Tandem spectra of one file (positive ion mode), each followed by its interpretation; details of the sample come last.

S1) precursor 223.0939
81.0705 [4] [C6H9+] 93.0703 [5] [C7H9+] 95.0497 [10] [C6H7O+] 95.0860 [5] [C7H11+] 97.0653 [4] [C6H9O+] 99.0446 [5] [C5H7O2+] 105.0704 [5] [C8H9+] 107.0495 [5] [C7H7O+] 107.0860 [8] [C8H11+] 109.0653 [14] [C7H9O+] 119.0859 [5] [C9H11+] 121.0652 [4] [C8H9O+] 121.1014 [6] [C9H13+] 123.0809 [7] [C8H11O+] 135.0807 [7] [C9H11O+ (CH5NaO3 lost)] 145.1015 [6] 147.0805 [6] [C10H11O+ (H5NaO3 lost)] 149.0958 [7] [C10H13O+ (H3NaO3 lost)] 159.1172 [6] 163.0752 [8] [C10H11O2+ (H5NaO2 lost)] 163.1117 [12] 165.0909 [10] [C10H13O2+ (H3NaO2 lost)] 177.0908 [9] 177.1272 [7] 187.1117 [4] 205.0862 [5] 205.1223 [15] 223.0945 [100] [precursor]
Annotation: Ion C10H16NaO4+, likely [M+Na]+ of C10H16O4; structure open. (p = 0.81). Observed at 297 s.

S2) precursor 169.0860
79.0550 [15] [C6H7+ (C3H6O3 lost)] 81.0705 [56] [C6H9+ (C3H4O3 lost)] 83.0497 [15] [C5H7O+ (C4H6O2 lost)] 85.0290 [10] [C4H5O2+ (C5H8O lost)] 85.0654 [18] [C5H9O+ (C4H4O2 lost)] 86.9564 [15] 93.0705 [12] [C7H9+ (C2H4O3 lost)] 95.0496 [20] [C6H7O+ (C3H6O2 lost)] 95.0861 [48] [C7H11+ (C2H2O3 lost)] 97.0653 [9] [C6H9O+ (C3H4O2 lost)] 99.0445 [32] [C5H7O2+ (C4H6O lost)] 99.0809 [23] [C6H11O+ (C3H2O2 lost)] 105.0703 [17] [C8H9+ (CH2O2 + H2O lost)] 107.0860 [18] [C8H11+ (CH2O3 lost)] 109.0652 [89] [C7H9O+ (C2H4O2 lost)] 109.1016 [29] 111.0445 [20] [C6H7O2+ (C3H6O lost)] 111.0808 [10] [C7H11O+ (C2H2O2 lost)] 113.0604 [9] [C6H9O2+ (C3H4O lost)] 123.0808 [75] [C8H11O+ (CH2O2 lost)] 123.1170 [17] 127.0756 [100] [C7H11O2+ (C2H2O lost)] 133.0651 [8] [C9H9O+ (2 H2O lost)] 133.1014 [9] 141.0911 [37] [C8H13O2+ (CO lost)] 151.0755 [62] [C9H11O2+ (H2O lost)] 151.1119 [27] 169.0861 [81] [precursor]
Annotation: The ion is C9H13O3+. This scan alone may not settle the call. (p = 0.98). Observed at 278 s.
Structure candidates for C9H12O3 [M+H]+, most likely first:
3-methyl-2-(3-oxobutyl)-2H-furan-5-one, CC(=O)CCC1OC(=O)C=C1C (17%)
Epoxyoxophorone, CC1(C)CC(=O)C2OC2(C)C1=O (4%)
2-(3-oxobutyl)cyclopentane-1,3-dione, CC(=O)CCC1C(=O)CCC1=O (3%)
something else (76%)

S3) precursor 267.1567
93.0704 [4] [C7H9+] 95.0497 [5] [C6H7O+] 99.0445 [8] [C5H7O2+] 107.0863 [4] [C8H11+] 109.0652 [6] [C7H9O+] 113.0601 [4] [C6H9O2+] 119.0858 [3] [C9H11+] 121.0650 [4] [C8H9O+] 123.0809 [5] [C8H11O+] 127.0755 [5] [C7H11O2+] 137.0591 [4] [C8H9O2+] 147.0804 [4] [C10H11O+] 151.0757 [4] 161.0965 [5] [C11H13O+] 165.0915 [4] [C10H13O2+] 175.1112 [3] 189.0911 [4] 191.1070 [4] 203.1073 [6] 207.1017 [5] 221.1171 [6] 224.0944 [13] 225.1024 [5] 231.1021 [4] 231.1375 [5] 249.1114 [13] 249.1485 [12] 267.1570 [100] [precursor]
Annotation: Tentative composition C13H24NaO4+. The call may need more than this one scan. (p = 0.77). Observed at 283 s.
Structure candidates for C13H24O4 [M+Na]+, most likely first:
Brassylic acid, O=C(O)CCCCCCCCCCCC(=O)O (26%)
CC(C)C(O)C1(C)CCC(C(=O)O)C(C)(C)O1 (4%)
something else (70%)

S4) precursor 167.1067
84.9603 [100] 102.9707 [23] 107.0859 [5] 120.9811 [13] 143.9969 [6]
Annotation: Tentative composition C10H15O2+. Much of the strong signal is not assigned to this ion. Observed at 276 s.

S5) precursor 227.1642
81.0705 [13] [C6H9+] 85.0654 [13] [C5H9O+] 90.9772 [34] 93.0704 [19] [C7H9+] 95.0496 [15] [C6H7O+] 95.0861 [14] [C7H11+] 99.0445 [31] [C5H7O2+] 99.0809 [14] [C6H11O+] 100.1126 [17] 107.0859 [21] [C8H11+] 109.0651 [15] [C7H9O+] 109.1015 [100] [C8H13+] 121.1015 [24] [C9H13+] 123.0807 [39] [C8H11O+] 125.0963 [32] [C8H13O+] 127.1119 [28] [C8H15O+] 133.1012 [16] [C10H13+ (C3H10O3 lost)] 135.0805 [13] 149.0962 [15] [C10H13O+ (C3H10O2 lost)] 149.1324 [15] [C11H17+ (C2H6O3 lost)] 151.1118 [39] [C10H15O+ (C3H8O2 lost)] 153.0912 [12] [C9H13O2+ (C4H10O lost)] 163.1116 [17] [C11H15O+ (C2H8O2 lost)] 173.1324 [14] [C13H17+ (3 H2O lost)] 191.1067 [23] 191.1430 [16] [C13H19O+ (2 H2O lost)] 209.1175 [24] 209.1522 [31]
Annotation: Ion C13H23O3+, likely [M+H]+ of C13H22O3; structure open. (p = 0.86). Observed at 289 s.
Structure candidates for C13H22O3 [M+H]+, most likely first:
6,6-dimethyl-2,5,10-undecanetrione, CC(=O)CCCC(C)(C)C(=O)CCC(C)=O (19%)
something else (81%)

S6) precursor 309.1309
81.0705 [3] [C6H9+] 95.0497 [5] [C6H7O+] 95.0861 [4] [C7H11+] 99.0447 [7] [C5H7O2+] 105.0706 [4] [C8H9+] 109.0651 [4] [C7H9O+] 111.0446 [3] [C6H7O2+] 111.0808 [3] [C7H11O+] 120.0580 [2] [C8H8O+•] 121.0650 [3] [C8H9O+] 123.0808 [3] [C8H11O+] 127.0758 [3] [C7H11O2+] 163.0750 [3] [C10H11O2+] 165.0918 [3] [C10H13O2+] 179.0694 [4] [C8H12NaO3+] 193.0856 [4] [C11H13O3+] 235.0944 [4] [C11H16NaO4+ (C3H6O2 lost)] 245.1184 [3] 247.1323 [3] 249.0738 [3] [C11H14NaO5+ (C3H8O lost)] 249.1111 [4] [C12H18NaO4+ (C2H4O2 lost)] 251.1257 [5] [C12H20NaO4+ (C2H2O2 lost)] 263.1263 [3] [C13H20NaO4+ (CH2O2 lost)] 265.1415 [3] [C13H22NaO4+ (CO2 lost)] 277.1056 [3] [C13H18NaO5+ (CH4O lost)] 291.1214 [13] [C14H20NaO5+ (H2O lost)] 291.1575 [7] 309.1311 [100] [precursor]
Annotation: Tentative composition C14H22NaO6+. (p = 0.68). Observed at 292 s.

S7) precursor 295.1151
81.0706 [4] [C6H9+] 90.9771 [9] 95.0496 [7] [C6H7O+] 99.0445 [7] [C5H7O2+] 109.0652 [6] [C7H9O+] 123.0809 [5] [C8H11O+] 137.0602 [5] [C8H9O2+] 139.0371 [4] [C5H8NaO3+] 151.0754 [5] [C9H11O2+] 153.0539 [6] 158.9644 [4] 163.0760 [4] [C10H11O2+] 165.0529 [4] [C7H10NaO3+] 167.0704 [3] [C9H11O3+] 169.0863 [4] [C9H13O3+] 179.0690 [9] [C8H12NaO3+] 191.1053 [4] [C10H16NaO2+] 196.0733 [5] [C10H12O4+•] 197.0806 [6] [C10H13O4+ (C3H7NaO2 lost)] 231.1385 [4] 235.0950 [7] [C11H16NaO4+ (C2H4O2 lost)] 235.1325 [3] 237.1111 [4] [C11H18NaO4+ (C2H2O2 lost)] 249.1113 [4] [C12H18NaO4+ (CH2O2 lost)] 259.1334 [5] 277.1060 [8] [C13H18NaO5+ (H2O lost)] 277.1423 [17] 295.1158 [100] [precursor]
Annotation: Tentative composition C13H20NaO6+. (p = 0.65). Observed at 299 s.

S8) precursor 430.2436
81.0705 [8] [C6H9+] 84.0814 [7] [C5H10N+ tetrahydropyridinium (piperidine type)] 99.0446 [7] [C5H7O2+] 102.0918 [9] [C5H12NO+] 115.0393 [11] [C5H7O3+] 123.1171 [23] [C9H15+] 159.0653 [28] [C7H11O4+] 216.1232 [100] [C10H18NO4+] 242.1387 [4] [C12H20NO4+] 430.2437 [33] [precursor]
Annotation: Likely COC(=O)CCC(=O)OCCN1C(C)(C)CC(OC(=O)CCC(=O)OC)CC1(C)C (C21H35NO8, [M+H]+). Likely class: Carboxylic acids and derivatives. (p = 0.78). Observed at 297 s.
Structure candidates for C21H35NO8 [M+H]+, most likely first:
COC(=O)CCC(=O)OCCN1C(C)(C)CC(OC(=O)CCC(=O)OC)CC1(C)C (78%)
something else (22%)

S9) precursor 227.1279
81.0705 [23] [C6H9+] 85.0653 [24] [C5H9O+] 90.9772 [100] 93.0704 [34] [C7H9+] 95.0497 [30] [C6H7O+] 95.0861 [22] [C7H11+] 99.0445 [60] [C5H7O2+] 100.1126 [42] 105.0703 [22] [C8H9+] 107.0859 [40] [C8H11+] 109.0652 [46] [C7H9O+] 109.1016 [49] [C8H13+] 113.0601 [56] [C6H9O2+] 121.1014 [63] [C9H13+] 123.0807 [71] [C8H11O+] 135.0806 [29] [C9H11O+ (C3H8O3 lost)] 145.1015 [28] [C11H13+ (CH6O4 lost)] 149.0962 [40] [C10H13O+ (C2H6O3 lost)] 151.0755 [23] [C9H11O2+ (C3H8O2 lost)] 151.1117 [25] [C10H15O+ (C2H4O3 lost)] 163.1118 [47] [C11H15O+ (CH2O2 + H2O lost)] 167.0705 [24] [C9H11O3+ (C3H8O lost)] 167.1069 [38] [C10H15O2+ (C2H4O2 lost)] 181.0858 [21] [C10H13O3+ (C2H6O lost)] 181.1221 [21] [C11H17O2+ (CH2O2 lost)] 191.1068 [61] [C12H15O2+ (2 H2O lost)] 209.1173 [61] [C12H17O3+ (H2O lost)] 227.1272 [38] [precursor]
Annotation: Ion C12H19O4+, likely [M+H]+ of C12H18O4; structure open. (p = 0.81). Observed at 284 s.

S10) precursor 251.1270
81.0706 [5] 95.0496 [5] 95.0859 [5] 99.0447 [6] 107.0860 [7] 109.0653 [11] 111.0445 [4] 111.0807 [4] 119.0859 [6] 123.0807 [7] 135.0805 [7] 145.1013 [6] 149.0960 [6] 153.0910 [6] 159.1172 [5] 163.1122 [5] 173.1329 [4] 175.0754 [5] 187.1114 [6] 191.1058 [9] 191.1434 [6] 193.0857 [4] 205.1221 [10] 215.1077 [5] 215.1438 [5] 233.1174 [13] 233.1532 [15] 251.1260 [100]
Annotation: Precursor loses H2O to 233.1174, CH2O2 to 205.1221, C2H4O2 to 191.1058, CH2O2 + H2O to 187.1114. By mass alone: 173.1329 C13H17+, 163.1122 C11H15O+, 159.1172 C12H15+, 145.1013 C11H13+, 123.0807 C8H11O+, 119.0859 C9H11+, 111.0807 C7H11O+, 111.0445 C6H7O2+, 109.0653 C7H9O+, 107.0860 C8H11+, 99.0447 C5H7O2+, 95.0859 C7H11+, 95.0496 C6H7O+, 81.0706 C6H9+. No confident formula. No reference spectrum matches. Observed at 300 s.

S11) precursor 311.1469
81.0707 [5] [C6H9+] 95.0496 [8] [C6H7O+] 97.0652 [5] [C6H9O+] 99.0446 [8] [C5H7O2+] 109.0651 [7] [C7H9O+] 111.0447 [6] [C6H7O2+] 113.0604 [7] [C6H9O2+] 119.0494 [6] [C8H7O+] 123.0806 [6] [C8H11O+] 135.0806 [7] [C9H11O+] 137.0595 [6] [C8H9O2+] 139.0757 [5] [C8H11O2+] 149.0960 [6] [C10H13O+] 151.0748 [8] 161.0966 [5] [C11H13O+] 163.0757 [6] [C10H11O2+] 167.0695 [7] 179.0690 [9] [C8H12NaO3+] 181.0839 [12] [C8H14NaO3+] 193.0843 [7] [C9H14NaO3+] 207.0999 [8] [C10H16NaO3+] 223.0953 [6] [C10H16NaO4+ (C4H8O2 lost)] 237.1111 [6] [C11H18NaO4+ (C3H6O2 lost)] 251.0899 [9] [C11H16NaO5+ (C3H8O lost)] 275.1281 [9] 293.1009 [13] 293.1376 [25] [C14H22NaO5+ (H2O lost)] 311.1467 [100] [precursor]
Annotation: Tentative composition C14H24NaO6+. This scan alone may not settle the call. (p = 0.81). Observed at 284 s.

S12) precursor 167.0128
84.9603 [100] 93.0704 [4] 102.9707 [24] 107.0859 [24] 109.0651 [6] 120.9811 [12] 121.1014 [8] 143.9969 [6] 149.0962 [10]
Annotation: Likely inorganic or metal-containing ion. This scan alone may not settle the call. (p = 0.78). Observed at 272 s.

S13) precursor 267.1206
93.0704 [7] [C7H9+] 95.0497 [12] [C6H7O+] 99.0445 [23] [C5H7O2+] 109.0651 [15] [C7H9O+] 113.0599 [15] [C6H9O2+] 119.0494 [22] [C8H7O+] 119.0857 [7] [C9H11+] 123.0805 [9] [C8H11O+] 133.1013 [8] [C10H13+] 135.0807 [7] [C9H11O+] 147.0805 [7] [C10H11O+] 151.0756 [8] [C9H11O2+] 161.0961 [12] [C11H13O+] 165.0908 [8] [C10H13O2+] 179.0686 [7] [C8H12NaO3+ (C4H8O2 lost)] 179.1068 [8] [C11H15O2+ (CH5NaO3 lost)] 181.0475 [7] [C7H10NaO4+ (C5H10O lost)] 189.0909 [8] [C12H13O2+ (H7NaO3 lost)] 191.1067 [7] [C12H15O2+ (H5NaO3 lost)] 193.0845 [7] [C9H14NaO3+ (C3H6O2 lost)] 203.1071 [9] 207.1011 [10] 221.1161 [11] [C11H18NaO3+ (CH2O2 lost)] 231.1021 [7] 231.1382 [13] 249.1118 [20] 249.1487 [21] 267.1209 [100] [precursor]
Annotation: Ion C12H20NaO5+, likely [M+Na]+ of C12H20O5; structure open. This scan alone may not settle the call. (p = 0.74). Observed at 285 s.

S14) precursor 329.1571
80.0240 [9] 81.0706 [7] [C6H9+] 83.0500 [6] [C5H7O+] 85.0654 [6] [C5H9O+] 95.0861 [7] [C7H11+] 99.0447 [8] [C5H7O2+] 109.0653 [7] [C7H9O+] 111.0809 [5] [C7H11O+] 113.0605 [8] [C6H9O2+] 121.0644 [5] [C8H9O+] 123.0419 [41] [C5H8NaO2+] 123.0809 [7] [C8H11O+] 125.0217 [10] [C4H6NaO3+] 125.0599 [7] [C7H9O2+] 137.0575 [42] [C6H10NaO2+] 138.0654 [11] 139.0750 [8] [C8H11O2+] 141.0546 [5] [C7H9O3+] 165.0531 [9] [C7H10NaO3+] 165.0912 [6] [C10H13O2+] 181.0837 [29] [C8H14NaO3+] 183.0629 [43] [C7H12NaO4+] 197.0791 [23] [C8H14NaO4+] 197.1155 [12] [C9H18NaO3+] 255.1201 [76] [C11H20NaO5+ (C3H6O2 lost)] 283.1212 [6] 311.9621 [6] 329.1575 [100] [precursor]
Annotation: Ion C14H26NaO7+, likely [M+Na]+ of C14H26O7; structure open. (p = 0.79). Observed at 290 s.

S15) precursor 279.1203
80.9485 [2] 95.0496 [2] [C6H7O+] 99.0446 [2] [C5H7O2+] 105.0705 [1] [C8H9+] 107.0858 [1] [C8H11+] 109.0653 [1] [C7H9O+] 111.0444 [1] [C6H7O2+] 113.0599 [1] [C6H9O2+] 135.0810 [1] [C9H11O+] 137.0598 [1] [C8H9O2+] 149.0235 [7] [C8H5O3+] 151.0752 [1] [C9H11O2+] 163.0754 [2] [C10H11O2+] 173.0964 [1] [C12H13O+] 177.0903 [1] 181.0863 [2] [C10H13O3+ (C3H7NaO2 lost)] 191.0696 [1] 191.1057 [1] [C10H16NaO2+ (C3H4O3 lost)] 219.0570 [12] 219.1021 [2] [C13H15O3+ (H5NaO2 lost)] 221.0793 [1] [C10H14NaO4+ (C3H6O lost)] 233.1178 [1] 235.0948 [1] [C11H16NaO4+ (C2H4O lost)] 235.1311 [1] [C12H20NaO3+ (CO2 lost)] 247.1159 [1] 261.1111 [3] [C13H18NaO4+ (H2O lost)] 261.1487 [1] 279.1210 [100] [precursor]
Annotation: Tentative composition C13H20NaO5+. (p = 0.51). Observed at 276 s.

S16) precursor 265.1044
93.0705 [4] [C7H9+] 95.0497 [6] [C6H7O+] 95.0860 [4] [C7H11+] 97.0654 [4] [C6H9O+] 99.0445 [7] [C5H7O2+] 105.0705 [4] [C8H9+] 107.0860 [4] [C8H11+] 109.0653 [6] [C7H9O+] 119.0860 [4] [C9H11+] 121.0653 [4] [C8H9O+] 123.0807 [5] [C8H11O+] 131.0859 [5] [C10H11+] 137.0596 [5] [C8H9O2+] 149.0960 [4] [C10H13O+] 159.1172 [6] 161.0961 [6] [C11H13O+] 177.0914 [3] [C11H13O2+ (CH5NaO3 lost)] 187.1123 [4] 189.0907 [6] [C12H13O2+ (H5NaO3 lost)] 201.1281 [5] 205.0844 [10] [C10H14NaO3+ (C2H4O2 lost)] 205.1217 [7] 207.1008 [12] [C10H16NaO3+ (C2H2O2 lost)] 219.1011 [5] 219.1382 [6] 229.1226 [7] 247.1326 [13] 265.1052 [100] [precursor]
Annotation: Tentative composition C12H18NaO5+. (p = 0.84). Observed at 301 s.

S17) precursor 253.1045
81.0705 [11] [C6H9+] 93.0702 [13] [C7H9+] 95.0497 [13] [C6H7O+] 95.0859 [14] [C7H11+] 99.0447 [16] [C5H7O2+] 101.0602 [11] [C5H9O2+] 105.0703 [13] [C8H9+] 109.0650 [14] [C7H9O+] 119.0860 [12] [C9H11+] 121.1015 [11] [C9H13+] 123.0807 [12] [C8H11O+] 133.1013 [13] [C10H13+] 135.0806 [13] [C9H11O+] 149.0951 [22] [C8H14NaO+] 151.0756 [12] [C9H11O2+] 161.0965 [11] [C11H13O+ (H5NaO4 lost)] 165.0912 [13] [C10H13O2+ (CH5NaO3 lost)] 175.1122 [23] 177.0911 [19] [C11H13O2+ (H5NaO3 lost)] 189.1277 [16] 193.0849 [21] [C9H14NaO3+ (C2H4O2 lost)] 193.1223 [17] 195.1016 [12] [C11H15O3+ (H3NaO2 lost)] 207.1016 [16] 217.1226 [23] 235.0971 [15] 235.1327 [46] 253.1054 [100] [precursor]
Annotation: Ion C11H18NaO5+, likely [M+Na]+ of C11H18O5; structure open. This scan alone may not settle the call. (p = 0.77). Observed at 299 s.

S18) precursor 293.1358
83.0498 [1] [C5H7O+] 93.0705 [2] [C7H9+] 95.0498 [2] [C6H7O+] 97.0653 [2] [C6H9O+] 99.0447 [3] [C5H7O2+] 101.0237 [1] [C4H5O3+] 107.0862 [2] [C8H11+] 109.0652 [2] [C7H9O+] 111.0445 [2] [C6H7O2+] 123.0810 [2] [C8H11O+] 125.0602 [2] [C7H9O2+] 127.0758 [2] [C7H11O2+] 135.0807 [2] [C9H11O+] 149.0960 [1] [C10H13O+] 151.0750 [1] [C9H11O2+] 153.0548 [3] [C8H9O3+] 167.0708 [2] [C9H11O3+] 187.1115 [1] [C13H15O+] 191.1053 [1] [C10H16NaO2+] 195.0645 [2] 213.0756 [2] [C10H13O5+ (C4H9Na lost)] 233.0794 [2] [C11H14NaO4+ (C3H8O lost)] 235.0952 [3] [C11H16NaO4+ (C3H6O lost)] 247.0949 [3] [C12H16NaO4+ (C2H6O lost)] 249.1100 [2] [C12H18NaO4+ (C2H4O lost)] 275.0920 [2] 275.1277 [5] 293.1364 [100] [precursor]
Annotation: Ion C14H22NaO5+, likely [M+Na]+ of C14H22O5; structure open. (p = 0.85). Observed at 283 s.

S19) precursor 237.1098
81.0705 [5] [C6H9+] 93.0702 [4] [C7H9+] 95.0497 [7] [C6H7O+] 95.0859 [4] [C7H11+] 99.0445 [7] [C5H7O2+] 107.0858 [4] [C8H11+] 109.0651 [7] [C7H9O+] 119.0856 [6] [C9H11+] 121.0651 [6] [C8H9O+] 131.0855 [4] [C10H11+] 135.0807 [7] [C9H11O+] 145.1008 [6] [C11H13+ (H5NaO4 lost)] 149.0597 [4] [C9H9O2+ (C2H9NaO2 lost)] 149.0964 [8] [C10H13O+ (CH5NaO3 lost)] 159.1170 [4] 161.0964 [4] [C11H13O+ (H5NaO3 lost)] 173.0963 [8] 173.1322 [4] 177.0912 [14] [C11H13O2+ (H5NaO2 lost)] 177.1276 [4] 179.0701 [4] 179.1062 [6] [C11H15O2+ (H3NaO2 lost)] 191.1066 [14] 191.1434 [4] 195.1018 [6] [C11H15O3+ (H3NaO lost)] 219.1016 [13] 219.1371 [7] 237.1100 [100] [precursor]
Annotation: Tentative composition C11H18NaO4+. (p = 0.55). Observed at 275 s.

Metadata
Study organism: Lingulodinium
MS platform: Q Exactive
Study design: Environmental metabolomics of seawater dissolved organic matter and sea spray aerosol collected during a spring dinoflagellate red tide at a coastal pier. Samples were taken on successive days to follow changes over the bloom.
Sample: method: positive mode; material: sea spray aerosol (PPL extracted); setting: coastal pier, red tide bloom
Study: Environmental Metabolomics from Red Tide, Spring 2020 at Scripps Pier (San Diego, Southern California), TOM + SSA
